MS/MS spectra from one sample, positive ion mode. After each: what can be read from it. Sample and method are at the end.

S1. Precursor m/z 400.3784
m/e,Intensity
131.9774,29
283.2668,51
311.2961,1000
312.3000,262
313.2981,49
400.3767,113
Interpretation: Tentatively 2-hydroxyethyl-dimethyl-(2-octadecanoyloxyethyl)azanium, CCCCCCCCCCCCCCCCCC(=O)OCC[N+](C)(C)CCO or a related isomer (C24H50NO3, [M]+). (p = 0.59). Eluted at 458 s.
Chance of each structure for C24H50NO3 [M]+: 2-hydroxyethyl-dimethyl-(2-octadecanoyloxyethyl)azanium, CCCCCCCCCCCCCCCCCC(=O)OCC[N+](C)(C)CCO (59%) | other (41%)
Peak assignments: 400.3767 = precursor | 311.2961 = C20H39O2+ (loss of C4H11NO)

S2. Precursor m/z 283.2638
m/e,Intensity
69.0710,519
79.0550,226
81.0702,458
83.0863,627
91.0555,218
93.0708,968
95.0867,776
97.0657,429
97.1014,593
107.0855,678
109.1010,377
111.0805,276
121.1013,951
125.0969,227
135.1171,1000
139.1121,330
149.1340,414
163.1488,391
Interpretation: Ion C18H35O2+, likely [M+H]+ of C18H34O2; structure open. Likely class: Fatty Acyls. (p = 0.86). Eluted at 436 s.
Peak assignments: 149.1340 = C11H17+ | 139.1121 = C9H15O+ | 135.1171 = C10H15+ | 125.0969 = C8H13O+ | 121.1013 = C9H13+ | 111.0805 = C7H11O+ | 109.1010 = C8H13+ | 107.0855 = C8H11+ | 97.1014 = C7H13+ | 97.0657 = C6H9O+ | 95.0867 = C7H11+ | 93.0708 = C7H9+ | 91.0555 = C7H7+ | 83.0863 = C6H11+ | 81.0702 = C6H9+ | 79.0550 = C6H7+ | 69.0710 = C5H9+

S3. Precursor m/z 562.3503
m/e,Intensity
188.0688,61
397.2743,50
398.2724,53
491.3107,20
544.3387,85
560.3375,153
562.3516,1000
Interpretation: The ion is C33H49NNaO5+. Eluted at 385 s.

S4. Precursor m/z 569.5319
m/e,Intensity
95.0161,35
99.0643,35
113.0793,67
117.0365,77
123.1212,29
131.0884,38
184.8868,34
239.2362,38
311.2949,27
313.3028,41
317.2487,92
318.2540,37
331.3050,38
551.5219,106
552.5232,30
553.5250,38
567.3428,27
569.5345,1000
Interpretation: Likely inorganic or metal-containing ion. This scan alone may not settle the call. (p = 0.77). Eluted at 508 s.

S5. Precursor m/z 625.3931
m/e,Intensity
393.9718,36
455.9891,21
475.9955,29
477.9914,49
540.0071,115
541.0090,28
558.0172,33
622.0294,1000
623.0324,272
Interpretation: Ion formula probably C34H57O10+. The call may need more than this one scan. Much of the strong signal is not assigned to this ion. Eluted at 410 s.

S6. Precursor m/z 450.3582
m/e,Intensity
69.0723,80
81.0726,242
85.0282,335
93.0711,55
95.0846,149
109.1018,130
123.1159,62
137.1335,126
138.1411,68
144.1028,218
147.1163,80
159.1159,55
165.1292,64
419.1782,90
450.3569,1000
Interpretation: The ion is C27H48NO4+. This scan alone may not settle the call. (p = 0.97). Eluted at 401 s.
Peak assignments: 450.3569 = precursor | 147.1163 = C11H15+ | 144.1028 = C7H14NO2+ | 137.1335 = C10H17+ | 109.1018 = C8H13+ | 93.0711 = C7H9+ | 85.0282 = C4H5O2+

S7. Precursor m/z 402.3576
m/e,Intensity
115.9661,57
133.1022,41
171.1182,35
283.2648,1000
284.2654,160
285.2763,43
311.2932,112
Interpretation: Tentatively 2-hexadecanoyloxyethyl-bis(2-hydroxyethyl)-methylazanium, CCCCCCCCCCCCCCCC(=O)OCC[N+](C)(CCO)CCO or a related isomer (C23H48NO4, [M]+). (p = 0.69). Eluted at 408 s.
Chance of each structure: 2-hexadecanoyloxyethyl-bis(2-hydroxyethyl)-methylazanium, CCCCCCCCCCCCCCCC(=O)OCC[N+](C)(CCO)CCO as [M]+ (69%) | 2-[2-[2-(methylamino)ethoxy]ethoxy]ethyl hexadecanoate, CCCCCCCCCCCCCCCC(=O)OCCOCCOCCNC as [M+H]+ (3%) | other (28%)
Peak assignments: 283.2648 = C18H35O2+ | 133.1022 = C10H13+

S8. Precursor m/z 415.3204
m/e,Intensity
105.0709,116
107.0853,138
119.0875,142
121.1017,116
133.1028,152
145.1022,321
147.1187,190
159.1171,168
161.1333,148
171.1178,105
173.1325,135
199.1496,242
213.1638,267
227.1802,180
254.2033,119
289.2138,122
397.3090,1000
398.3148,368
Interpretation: The ion is C27H43O3+. (p = 1.00). Eluted at 372 s.
Peak assignments: 254.2033 = C19H26+• | 227.1802 = C17H23+ | 213.1638 = C16H21+ | 199.1496 = C15H19+ | 173.1325 = C13H17+ | 171.1178 = C13H15+ | 161.1333 = C12H17+ | 159.1171 = C12H15+ | 145.1022 = C11H13+ | 121.1017 = C9H13+ | 107.0853 = C8H11+ | 105.0709 = C8H9+

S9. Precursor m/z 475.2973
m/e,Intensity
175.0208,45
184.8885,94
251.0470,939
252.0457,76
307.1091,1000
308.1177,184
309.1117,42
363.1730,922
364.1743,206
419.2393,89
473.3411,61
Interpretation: Ion C28H44O4P+, likely [M+H]+ of C28H43O4P; structure open. (p = 0.90). Eluted at 506 s.
Chance of each structure for C28H43O4P [M+H]+: bis(2,4-ditert-butylphenyl) hydrogen phosphate, CC(C)(C)c1ccc(OP(=O)(O)Oc2ccc(C(C)(C)C)cc2C(C)(C)C)c(C(C)(C)C)c1 (30%) | bis(2,6-ditert-butylphenyl) hydrogen phosphate, CC(C)(C)c1cccc(C(C)(C)C)c1OP(=O)(O)Oc1c(C(C)(C)C)cccc1C(C)(C)C (7%) | CC(C)(C)CC(C)(C)c1ccc(OP(=O)(O)Oc2ccc(C(C)(C)CC(C)(C)C)cc2)cc1 (4%) | bis(3,5-ditert-butylphenyl) hydrogen phosphate, CC(C)(C)c1cc(OP(=O)(O)Oc2cc(C(C)(C)C)cc(C(C)(C)C)c2)cc(C(C)(C)C)c1 (3%) | other (56%)
Peak assignments: 363.1730 = C20H28O4P+ | 308.1177 = C16H21O4P+• | 251.0470 = C12H12O4P+

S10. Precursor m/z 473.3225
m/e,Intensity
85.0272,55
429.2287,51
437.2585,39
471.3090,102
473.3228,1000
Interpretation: Ion formula probably C27H46NaO5+. This scan alone may not settle the call. Eluted at 371 s.

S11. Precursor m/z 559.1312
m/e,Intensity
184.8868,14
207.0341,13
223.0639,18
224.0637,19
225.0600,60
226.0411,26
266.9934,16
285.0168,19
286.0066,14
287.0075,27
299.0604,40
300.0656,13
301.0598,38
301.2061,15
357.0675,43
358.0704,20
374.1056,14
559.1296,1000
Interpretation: Likely siloxane background ion. This scan alone may not settle the call. (p = 0.93). Eluted at 509 s.

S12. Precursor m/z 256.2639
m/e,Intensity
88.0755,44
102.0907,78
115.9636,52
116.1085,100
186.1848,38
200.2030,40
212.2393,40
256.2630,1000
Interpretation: The ion is C16H34NO+. Eluted at 473 s.

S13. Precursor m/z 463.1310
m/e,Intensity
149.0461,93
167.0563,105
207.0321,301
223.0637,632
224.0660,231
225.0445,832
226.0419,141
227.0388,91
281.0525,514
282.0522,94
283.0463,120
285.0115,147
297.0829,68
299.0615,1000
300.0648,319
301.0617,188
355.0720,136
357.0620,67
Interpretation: Fragments with one fitting formula: 149.0461 C6H5N4O+. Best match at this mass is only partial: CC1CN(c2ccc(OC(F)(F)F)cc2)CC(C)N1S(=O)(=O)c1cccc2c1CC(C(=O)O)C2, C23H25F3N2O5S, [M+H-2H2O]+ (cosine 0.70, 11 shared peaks). Eluted at 470 s.

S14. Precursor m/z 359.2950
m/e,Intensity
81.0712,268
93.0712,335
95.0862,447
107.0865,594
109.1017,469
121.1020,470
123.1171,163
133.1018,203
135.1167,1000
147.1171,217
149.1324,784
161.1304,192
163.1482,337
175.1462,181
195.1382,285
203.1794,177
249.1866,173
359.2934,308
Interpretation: Tentatively Lithocholic acid, CC(CCC(=O)O)C1CCC2C3CCC4CC(O)CCC4(C)C3CCC12C (C24H40O3, [M+H-H2O]+). Likely class: Steroids and steroid derivatives. (p = 0.60). Eluted at 423 s.
Chance of each structure for C24H40O3 [M+H-H2O]+: Lithocholic acid, CC(CCC(=O)O)C1CCC2C3CCC4CC(O)CCC4(C)C3CCC12C (60%) | CC(CCC(=O)O)C1CCC2C3CCC4CCCC(O)C4(C)C3CCC12C (4%) | 7alpha-Hydroxy-5beta-cholan-24-oic Acid, CC(CCC(=O)O)C1CCC2C3C(O)CC4CCCCC4(C)C3CCC12C (3%) | other (33%)
Peak assignments: 359.2934 = precursor | 249.1866 = C16H25O2+ | 203.1794 = C15H23+ | 195.1382 = C12H19O2+ | 163.1482 = C12H19+ | 149.1324 = C11H17+ | 147.1171 = C11H15+ | 135.1167 = C10H15+ | 133.1018 = C10H13+ | 123.1171 = C9H15+ | 121.1020 = C9H13+ | 109.1017 = C8H13+ | 107.0865 = C8H11+ | 95.0862 = C7H11+

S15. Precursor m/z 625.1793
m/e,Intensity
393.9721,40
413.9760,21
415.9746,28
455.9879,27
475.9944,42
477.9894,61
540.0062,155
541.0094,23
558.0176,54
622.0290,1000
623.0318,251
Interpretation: The ion is C28H33O16+. Much of the strong signal is not assigned to this ion. Eluted at 442 s.

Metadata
Organism or sample type: Acinonyx jubatus
Mass spectrometer: maXis
Study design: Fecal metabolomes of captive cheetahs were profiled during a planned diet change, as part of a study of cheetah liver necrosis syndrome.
Treatment: diet transition phase 1
Method: C18 UHPLC, maXis Q-TOF, positive mode
Extract: 50% methanol
Material: feces
Data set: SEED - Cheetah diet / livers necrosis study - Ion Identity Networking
Tags: cheetah, liver, diet, food, fecal
Repository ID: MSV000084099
